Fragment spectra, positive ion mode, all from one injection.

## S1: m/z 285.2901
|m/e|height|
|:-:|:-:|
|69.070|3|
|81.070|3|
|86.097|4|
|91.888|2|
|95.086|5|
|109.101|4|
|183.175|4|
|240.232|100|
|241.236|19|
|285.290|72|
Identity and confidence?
Likely N-[3-(Dimethylamino)propyl]dodecanamide, CCCCCCCCCCCC(=O)NCCCN(C)C or a close isomer (C17H36N2O, [M+H]+). Retention 4.2 min.
Chance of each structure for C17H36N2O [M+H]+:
- 89% N-[3-(Dimethylamino)propyl]dodecanamide, CCCCCCCCCCCC(=O)NCCCN(C)C
- 11% none of these
Peak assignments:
- m/z 285.290 C17H37N2O+ (precursor)
- m/z 240.232 C15H30NO+ loss of C2H7N
- m/z 95.086 C7H11+
- m/z 86.097 C5H12N+

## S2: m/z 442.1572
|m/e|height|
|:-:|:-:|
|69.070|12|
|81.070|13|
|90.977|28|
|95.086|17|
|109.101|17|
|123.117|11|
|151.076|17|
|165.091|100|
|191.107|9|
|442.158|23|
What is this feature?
Candidate ion formulas, none certain: C27H25NO3P+, score 0.53; C16H28NO13+, score 0.16. The first would be C27H24NO3P as [M+H]+. Under C27H25NO3P+: assigned ions: 123.117 C9H15+, 109.101 C8H13+, 95.086 C7H11+, 81.070 C6H9+, 69.070 C5H9+. Retention 5.5 min.

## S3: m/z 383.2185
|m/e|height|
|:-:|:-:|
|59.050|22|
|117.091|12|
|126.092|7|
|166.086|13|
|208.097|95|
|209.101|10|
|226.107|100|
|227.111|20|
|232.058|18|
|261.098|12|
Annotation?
Candidate ion formulas, none certain: C19H31N2O6+, score 0.08. Fragments with one fitting formula: 126.092 C7H12NO+, 117.091 C6H13O2+, 59.050 C3H7O+. Retention 3.5 min.

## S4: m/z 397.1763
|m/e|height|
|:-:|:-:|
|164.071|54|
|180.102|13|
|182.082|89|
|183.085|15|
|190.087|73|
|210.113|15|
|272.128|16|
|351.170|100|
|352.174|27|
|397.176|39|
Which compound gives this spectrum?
Likely Benazeprilat, O=C(O)CN1C(=O)C(NC(CCc2ccccc2)C(=O)O)CCc2ccccc21 or a close isomer (C22H24N2O5, [M+H]+). Retention 3.2 min.
Chance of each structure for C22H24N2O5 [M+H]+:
- 78% Benazeprilat, O=C(O)CN1C(=O)C(NC(CCc2ccccc2)C(=O)O)CCc2ccccc21
- 7% CC1(NC(CCc2ccccc2)C(=O)O)Cc2ccccc2N(CC(=O)O)C1=O
- 4% O=C(O)CN1Cc2ccccc2CC(NC(CCc2ccccc2)C(=O)O)C1=O
- 4% CC(C(=O)O)N1C(=O)C(NC(CCc2ccccc2)C(=O)O)Cc2ccccc21
- 7% none of these
Peak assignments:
- m/z 397.176 C22H25N2O5+ (precursor)
- m/z 351.170 C21H23N2O3+ loss of CH2O2
- m/z 272.128 C16H18NO3+
- m/z 210.113 C11H16NO3+
- m/z 190.087 C11H12NO2+
- m/z 182.082 C9H12NO3+
- m/z 180.102 C10H14NO2+
- m/z 164.071 C9H10NO2+

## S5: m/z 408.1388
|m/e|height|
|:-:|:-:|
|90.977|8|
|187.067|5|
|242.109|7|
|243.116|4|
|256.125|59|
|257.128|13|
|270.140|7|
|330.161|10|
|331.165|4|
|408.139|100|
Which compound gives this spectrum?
Not annotated. Retention 4.3 min.

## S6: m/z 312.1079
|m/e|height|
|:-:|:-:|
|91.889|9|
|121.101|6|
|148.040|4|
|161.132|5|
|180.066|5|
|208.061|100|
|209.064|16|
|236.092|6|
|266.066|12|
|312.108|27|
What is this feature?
Best ion formula, uncertain: C14H18NO7+. Retention 4.0 min.
Peak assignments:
- m/z 312.108 C14H18NO7+ (precursor)
- m/z 266.066 C12H12NO6+ loss of C2H6O
- m/z 236.092 C12H14NO4+ loss of C2H4O3
- m/z 208.061 C10H10NO4+
- m/z 180.066 C9H10NO3+
- m/z 161.132 C12H17+
- m/z 121.101 C9H13+

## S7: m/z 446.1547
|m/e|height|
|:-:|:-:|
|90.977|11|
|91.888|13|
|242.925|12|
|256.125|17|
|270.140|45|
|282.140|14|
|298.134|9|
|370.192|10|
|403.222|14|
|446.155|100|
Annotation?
Best ion formula, uncertain: C22H25FN3O4S+. Retention 5.1 min.
Chance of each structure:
- 7% CC(C)c1nc(N(C)S(C)(=O)=O)nc(-c2ccc(F)cc2)c1C=CC1CC=CC(=O)O1 as [M+H]+
- 6% CC(C)c1nc(N(C)S(C)(=O)=O)nc2c1CC(C1CC=CC(=O)O1)c1cc(F)ccc1-2 as [M+H]+
- 6% Rosuvastatin lactone, CC(C)c1nc(N(C)S(C)(=O)=O)nc(-c2ccc(F)cc2)c1C=CC1CC(O)CC(=O)O1 as [M+H-H2O]+
- 3% CC(C)c1nc(N(C)S(C)(=O)=O)nc(-c2ccc(F)cc2)c1C=CC1C=CCC(=O)O1 as [M+H]+ (in silico)
- 78% none of these
Peak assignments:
- m/z 446.155 C22H25FN3O4S+ (precursor)
- m/z 370.192 C21H25FN3O2+ loss of CO2S
- m/z 282.140 C17H17FN3+
- m/z 270.140 C16H17FN3+
- m/z 256.125 C15H15FN3+

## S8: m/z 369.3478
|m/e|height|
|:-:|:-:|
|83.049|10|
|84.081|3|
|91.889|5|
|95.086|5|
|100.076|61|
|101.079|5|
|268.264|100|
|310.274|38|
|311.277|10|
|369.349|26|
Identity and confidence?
Best ion formula, uncertain: C22H45N2O2+. Retention 4.7 min.
Chance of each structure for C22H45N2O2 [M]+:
- 13% CCCCCCCCCCCCCC(=O)N(CCC[N+](C)(C)C)C(C)=O (in silico)
- 87% none of these
Peak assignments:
- m/z 369.349 C22H45N2O2+ (precursor)
- m/z 310.274 C19H36NO2+ loss of C3H9N
- m/z 268.264 C17H34NO+
- m/z 100.076 C5H10NO+
- m/z 95.086 C7H11+
- m/z 83.049 C5H7O+

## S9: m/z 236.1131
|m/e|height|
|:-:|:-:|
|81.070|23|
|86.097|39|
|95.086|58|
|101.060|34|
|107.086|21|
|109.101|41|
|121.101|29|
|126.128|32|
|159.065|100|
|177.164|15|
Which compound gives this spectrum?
Best ion formula, uncertain: C9H18NO6+. Retention 2.9 min.
Chance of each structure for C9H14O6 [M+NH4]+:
- 30% triacetin, CC(=O)OCC(COC(C)=O)OC(C)=O
- 70% none of these
Peak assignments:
- m/z 159.065 C7H11O4+ loss of C2H7NO2
- m/z 109.101 C8H13+
- m/z 107.086 C8H11+
- m/z 101.060 C5H9O2+
- m/z 95.086 C7H11+
- m/z 86.097 C5H12N+
- m/z 81.070 C6H9+

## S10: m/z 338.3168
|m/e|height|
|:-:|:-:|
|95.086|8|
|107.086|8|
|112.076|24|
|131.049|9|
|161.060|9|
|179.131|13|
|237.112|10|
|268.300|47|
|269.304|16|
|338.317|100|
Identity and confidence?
Fragments with one fitting formula: 112.076 C6H10NO+, 107.086 C8H11+, 95.086 C7H11+. Retention 5.5 min.

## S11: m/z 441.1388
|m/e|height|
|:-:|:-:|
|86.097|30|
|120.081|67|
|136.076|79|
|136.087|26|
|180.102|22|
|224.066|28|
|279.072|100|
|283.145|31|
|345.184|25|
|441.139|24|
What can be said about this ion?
Fragments with one fitting formula: 136.087 C7H10N3+, 136.076 C8H10NO+, 120.081 C8H10N+, 86.097 C5H12N+. Retention 3.0 min.

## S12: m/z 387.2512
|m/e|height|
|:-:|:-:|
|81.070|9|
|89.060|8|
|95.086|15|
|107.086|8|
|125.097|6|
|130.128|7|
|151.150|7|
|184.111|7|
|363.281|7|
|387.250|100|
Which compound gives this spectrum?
Best ion formula, uncertain: C22H36NaO4+. Retention 4.9 min.
Chance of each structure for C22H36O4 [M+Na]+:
- 11% 2,4-dihydroxy-6-pentadecylbenzoic acid, CCCCCCCCCCCCCCCc1cc(O)cc(O)c1C(=O)O
- 7% 2-hydroxy-5-methoxy-3-pentadecyl[1,4]benzoquinone, CCCCCCCCCCCCCCCC1=C(O)C(=O)C=C(OC)C1=O
- 3% 4-hydroxy-6-(2-oxoheptadecyl)pyran-2-one, CCCCCCCCCCCCCCCC(=O)Cc1cc(O)cc(=O)o1
- 79% none of these
Peak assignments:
- m/z 387.250 C22H36NaO4+ (precursor)
- m/z 125.097 C8H13O+
- m/z 107.086 C8H11+
- m/z 95.086 C7H11+
- m/z 81.070 C6H9+

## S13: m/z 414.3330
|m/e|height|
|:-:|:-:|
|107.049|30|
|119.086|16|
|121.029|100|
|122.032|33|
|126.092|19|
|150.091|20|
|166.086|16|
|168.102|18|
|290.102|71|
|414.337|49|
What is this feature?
Fragments with one fitting formula: 150.091 C9H12NO+, 126.092 C7H12NO+, 119.086 C9H11+, 107.049 C7H7O+. Retention 3.5 min.

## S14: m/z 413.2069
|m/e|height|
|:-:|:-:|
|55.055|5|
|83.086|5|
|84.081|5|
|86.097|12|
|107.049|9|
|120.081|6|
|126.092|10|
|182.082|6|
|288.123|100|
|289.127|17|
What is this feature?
Best ion formula, uncertain: C23H29N2O5+. Retention 3.0 min.
Peak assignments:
- m/z 288.123 C16H18NO4+
- m/z 182.082 C9H12NO3+
- m/z 126.092 C7H12NO+
- m/z 120.081 C8H10N+
- m/z 107.049 C7H7O+
- m/z 86.097 C5H12N+
- m/z 84.081 C5H10N+
- m/z 83.086 C6H11+
- m/z 55.055 C4H7+

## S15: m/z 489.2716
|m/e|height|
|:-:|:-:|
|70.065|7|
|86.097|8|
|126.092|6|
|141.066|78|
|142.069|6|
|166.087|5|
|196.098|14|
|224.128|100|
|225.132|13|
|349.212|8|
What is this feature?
Best ion formula, uncertain: C25H37N4O6+. The call may need more than this one scan. Retention 3.0 min.
Peak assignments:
- m/z 349.212 C19H29N2O4+
- m/z 224.128 C12H18NO3+
- m/z 196.098 C10H14NO3+
- m/z 166.087 C9H12NO2+
- m/z 141.066 C6H9N2O2+
- m/z 126.092 C7H12NO+
- m/z 86.097 C5H12N+
- m/z 70.065 C4H8N+

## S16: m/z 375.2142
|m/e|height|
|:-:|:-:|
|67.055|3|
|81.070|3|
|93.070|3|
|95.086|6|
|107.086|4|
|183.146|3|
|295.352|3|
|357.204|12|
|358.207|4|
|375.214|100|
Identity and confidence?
C20H32NaO5+; most likely C20H32O5 as [M+Na]+. No structure assigned. Retention 4.3 min.
Chance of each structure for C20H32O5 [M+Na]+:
- 39% PGI2, CCCCCC(O)C=CC1C(O)CC2OC(=CCCCC(=O)O)CC21
- 12% 15-keto-PGF2alpha (LMFA03010026), CCCCCC(=O)C=CC1C(O)CC(O)C1CC=CCCCC(=O)O
- 9% 15-keto Prostaglandin E1, CCCCCC(=O)C=CC1C(O)CC(=O)C1CCCCCCC(=O)O
- 40% none of these
Peak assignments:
- m/z 375.214 C20H32NaO5+ (precursor)
- m/z 357.204 C20H30NaO4+ loss of H2O
- m/z 107.086 C8H11+
- m/z 95.086 C7H11+
- m/z 93.070 C7H9+
- m/z 81.070 C6H9+
- m/z 67.055 C5H7+

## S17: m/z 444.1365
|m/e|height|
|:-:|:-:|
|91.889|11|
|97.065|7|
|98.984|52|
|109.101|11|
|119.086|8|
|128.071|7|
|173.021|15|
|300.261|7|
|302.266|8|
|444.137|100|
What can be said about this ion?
[M+Na]+ of C20H24FN3O4S; a weak lead is CC(C)c1nc(N(C)S(C)(=O)=O)nc(-c2ccc(F)cc2)c1C=CC1OCCO1 or something close to it. Another ion of the same compound would help confirm this. Retention 5.0 min.
Peak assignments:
- m/z 444.137 C20H24FN3NaO4S+ (precursor)
- m/z 128.071 C6H10NO2+
- m/z 119.086 C9H11+
- m/z 109.101 C8H13+
- m/z 97.065 C6H9O+

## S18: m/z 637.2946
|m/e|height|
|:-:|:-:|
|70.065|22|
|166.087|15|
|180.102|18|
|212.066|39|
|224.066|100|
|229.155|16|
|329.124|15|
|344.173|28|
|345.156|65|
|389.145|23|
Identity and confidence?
Fragments with one fitting formula: 70.065 C4H8N+. Retention 3.4 min.

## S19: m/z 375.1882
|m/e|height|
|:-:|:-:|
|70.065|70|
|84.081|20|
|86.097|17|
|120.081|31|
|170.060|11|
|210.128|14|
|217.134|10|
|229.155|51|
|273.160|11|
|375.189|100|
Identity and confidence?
Fragments with one fitting formula: 120.081 C8H10N+, 86.097 C5H12N+, 84.081 C5H10N+, 70.065 C4H8N+. Retention 3.0 min.

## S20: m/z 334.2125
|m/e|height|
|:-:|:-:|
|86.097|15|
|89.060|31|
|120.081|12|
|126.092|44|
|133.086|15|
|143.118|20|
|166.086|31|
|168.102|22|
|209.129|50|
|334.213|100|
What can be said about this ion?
Fragments with one fitting formula: 143.118 C7H15N2O+, 133.086 C6H13O3+, 126.092 C7H12NO+, 120.081 C8H10N+, 89.060 C4H9O2+, 86.097 C5H12N+. Retention 2.9 min.

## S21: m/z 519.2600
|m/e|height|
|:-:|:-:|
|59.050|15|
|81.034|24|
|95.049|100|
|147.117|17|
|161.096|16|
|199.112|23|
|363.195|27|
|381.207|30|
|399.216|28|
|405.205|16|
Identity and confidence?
Best ion formula, uncertain: C28H39O9+. Retention 4.0 min.
Peak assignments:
- m/z 405.205 C26H29O4+
- m/z 399.216 C24H31O5+
- m/z 381.207 C24H29O4+
- m/z 199.112 C14H15O+
- m/z 161.096 C11H13O+
- m/z 147.117 C11H15+
- m/z 95.049 C6H7O+
- m/z 81.034 C5H5O+
- m/z 59.050 C3H7O+

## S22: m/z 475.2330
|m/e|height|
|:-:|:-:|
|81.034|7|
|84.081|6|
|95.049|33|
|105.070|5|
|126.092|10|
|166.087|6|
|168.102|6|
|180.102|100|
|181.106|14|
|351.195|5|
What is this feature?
Fragments with one fitting formula: 126.092 C7H12NO+, 95.049 C6H7O+, 84.081 C5H10N+, 81.034 C5H5O+. Retention 3.4 min.

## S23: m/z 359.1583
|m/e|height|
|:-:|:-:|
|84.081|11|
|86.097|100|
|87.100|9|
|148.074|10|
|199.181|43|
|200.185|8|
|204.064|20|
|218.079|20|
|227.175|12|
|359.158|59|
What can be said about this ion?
C17H24N2NaO5+; most likely C17H24N2O5 as [M+Na]+. No structure assigned. Retention 2.9 min.
Peak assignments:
- m/z 359.158 C17H24N2NaO5+ (precursor)
- m/z 218.079 C10H13NNaO3+
- m/z 204.064 C9H11NNaO3+
- m/z 148.074 C7H11NNaO+
- m/z 86.097 C5H12N+
- m/z 84.081 C5H10N+

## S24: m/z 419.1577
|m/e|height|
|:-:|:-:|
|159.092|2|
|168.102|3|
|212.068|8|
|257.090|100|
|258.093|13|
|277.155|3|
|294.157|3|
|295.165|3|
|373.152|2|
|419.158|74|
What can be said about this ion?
Likely Benazeprilat, O=C(O)CN1C(=O)C(NC(CCc2ccccc2)C(=O)O)CCc2ccccc21 or a close isomer (C22H24N2O5, [M+Na]+). Likely class: Carboxylic acids and derivatives. Retention 3.0 min.
Chance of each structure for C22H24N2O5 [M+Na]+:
- 85% Benazeprilat, O=C(O)CN1C(=O)C(NC(CCc2ccccc2)C(=O)O)CCc2ccccc21
- 15% none of these
Peak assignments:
- m/z 419.158 C22H24N2NaO5+ (precursor)
- m/z 257.090 C12H14N2NaO3+
- m/z 212.068 C11H11NNaO2+

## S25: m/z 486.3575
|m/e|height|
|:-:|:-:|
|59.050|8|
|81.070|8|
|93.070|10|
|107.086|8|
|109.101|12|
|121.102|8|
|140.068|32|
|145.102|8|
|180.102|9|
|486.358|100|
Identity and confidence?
Best ion formula, uncertain: C30H48NO4+. Retention 3.8 min.
Peak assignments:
- m/z 486.358 C30H48NO4+ (precursor)
- m/z 180.102 C10H14NO2+
- m/z 145.102 C11H13+
- m/z 121.102 C9H13+
- m/z 109.101 C8H13+
- m/z 107.086 C8H11+
- m/z 93.070 C7H9+
- m/z 81.070 C6H9+
- m/z 59.050 C3H7O+

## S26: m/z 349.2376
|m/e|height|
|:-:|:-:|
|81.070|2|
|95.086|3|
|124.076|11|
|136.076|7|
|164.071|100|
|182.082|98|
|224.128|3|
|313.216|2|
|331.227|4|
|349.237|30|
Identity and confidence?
Fragments with one fitting formula: 136.076 C8H10NO+, 124.076 C7H10NO+. Retention 3.3 min.

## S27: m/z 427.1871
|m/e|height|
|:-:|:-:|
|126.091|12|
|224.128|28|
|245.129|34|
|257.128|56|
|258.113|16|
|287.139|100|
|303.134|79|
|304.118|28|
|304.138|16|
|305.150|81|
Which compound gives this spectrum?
Best ion formula, uncertain: C23H27N2O6+. Retention 3.4 min.
Peak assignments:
- m/z 305.150 C16H21N2O4+
- m/z 304.118 C16H18NO5+
- m/z 303.134 C16H19N2O4+
- m/z 287.139 C16H19N2O3+
- m/z 258.113 C15H16NO3+
- m/z 257.128 C15H17N2O2+
- m/z 245.129 C14H17N2O2+
- m/z 224.128 C12H18NO3+
- m/z 126.091 C7H12NO+

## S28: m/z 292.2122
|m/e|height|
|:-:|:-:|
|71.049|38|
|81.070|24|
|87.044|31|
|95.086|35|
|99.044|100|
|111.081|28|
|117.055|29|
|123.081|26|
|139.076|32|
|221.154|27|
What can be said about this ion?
Tentatively the lipid FA 14:1;O3 (C14H26O5, [M+NH4]+). Retention 3.1 min.
Peak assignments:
- m/z 221.154 C14H21O2+ loss of H9NO3
- m/z 139.076 C8H11O2+
- m/z 123.081 C8H11O+
- m/z 117.055 C5H9O3+
- m/z 111.081 C7H11O+
- m/z 99.044 C5H7O2+
- m/z 95.086 C7H11+
- m/z 87.044 C4H7O2+
- m/z 81.070 C6H9+
- m/z 71.049 C4H7O+

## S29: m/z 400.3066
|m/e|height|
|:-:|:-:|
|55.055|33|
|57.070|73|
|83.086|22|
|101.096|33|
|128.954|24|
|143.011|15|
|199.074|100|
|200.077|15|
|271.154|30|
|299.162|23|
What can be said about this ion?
C22H42NO5+; most likely C22H38O5 as [M+NH4]+. No structure assigned. Retention 5.6 min.
Chance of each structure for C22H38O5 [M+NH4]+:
- 44% Triton X-45(n=4), CC(C)(C)CC(C)(C)c1ccc(OCCOCCOCCOCCO)cc1
- 56% none of these
Peak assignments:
- m/z 271.154 C14H23O5+
- m/z 101.096 C6H13O+
- m/z 83.086 C6H11+
- m/z 57.070 C4H9+
- m/z 55.055 C4H7+

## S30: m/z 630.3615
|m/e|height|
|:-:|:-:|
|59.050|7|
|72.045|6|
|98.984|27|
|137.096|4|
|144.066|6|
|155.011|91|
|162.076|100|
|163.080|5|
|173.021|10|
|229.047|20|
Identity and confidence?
Fragments with one fitting formula: 144.066 C6H10NO3+, 72.045 C3H6NO+, 59.050 C3H7O+. Retention 5.1 min.
